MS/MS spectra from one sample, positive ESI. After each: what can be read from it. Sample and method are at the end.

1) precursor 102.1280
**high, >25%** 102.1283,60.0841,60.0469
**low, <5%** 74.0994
Best ion formula, uncertain: C6H16N+. tR 283 s.

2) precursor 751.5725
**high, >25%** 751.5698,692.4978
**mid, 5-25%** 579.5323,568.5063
Tentatively the lipid SM 36:2;O2 (C41H81N2O6P, [M+Na]+). A better scan would help confirm this. tR 363 s.
Peak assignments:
  751.5698 = C41H81N2NaO6P+ precursor
  692.4978 = C38H72NNaO6P+

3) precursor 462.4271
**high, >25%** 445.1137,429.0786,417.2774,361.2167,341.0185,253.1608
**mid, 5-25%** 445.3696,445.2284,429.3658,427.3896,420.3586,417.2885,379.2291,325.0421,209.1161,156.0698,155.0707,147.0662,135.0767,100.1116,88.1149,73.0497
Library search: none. Formula: undetermined. Small ions: 155.0707 C8H11O3+, 100.1116 C6H14N+. tR 312 s.

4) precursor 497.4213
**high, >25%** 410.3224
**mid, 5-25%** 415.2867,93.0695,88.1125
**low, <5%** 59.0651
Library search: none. Formula: undetermined. Small ions: 93.0695 C7H9+, 88.1125 C5H14N+. tR 284 s.

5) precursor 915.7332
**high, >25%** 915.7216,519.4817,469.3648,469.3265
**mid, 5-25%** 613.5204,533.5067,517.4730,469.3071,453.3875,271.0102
Best ion formula, uncertain: C58H100NaO6+. A better scan would help confirm this. tR 331 s.
Peak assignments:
  469.3648 = C29H50NaO3+
  469.3265 = C28H46NaO4+

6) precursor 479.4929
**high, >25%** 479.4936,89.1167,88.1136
Best ion formula, uncertain: C31H63N2O+. A better scan would help confirm this. tR 304 s.

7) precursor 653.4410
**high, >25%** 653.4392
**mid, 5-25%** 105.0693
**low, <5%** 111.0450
Best ion formula, uncertain: C40H61O7+. Another ion of the same compound would help confirm this. tR 343 s.
Peak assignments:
  653.4392 = C40H61O7+ precursor
  111.0450 = C6H7O2+
  105.0693 = C8H9+

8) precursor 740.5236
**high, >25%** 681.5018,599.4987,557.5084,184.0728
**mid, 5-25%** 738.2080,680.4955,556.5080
Composition C41H75NO8P+; not identified further. Class: Glycerophospholipids. tR 363 s.
Peak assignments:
  556.5080 = C37H66NO2+
  184.0728 = C5H15NO4P+

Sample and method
Sample origin: Homo sapiens
Treatment: one hour after acute exercise
Method: QTOF positive mode
Material: subcutaneous adipose tissue
Study: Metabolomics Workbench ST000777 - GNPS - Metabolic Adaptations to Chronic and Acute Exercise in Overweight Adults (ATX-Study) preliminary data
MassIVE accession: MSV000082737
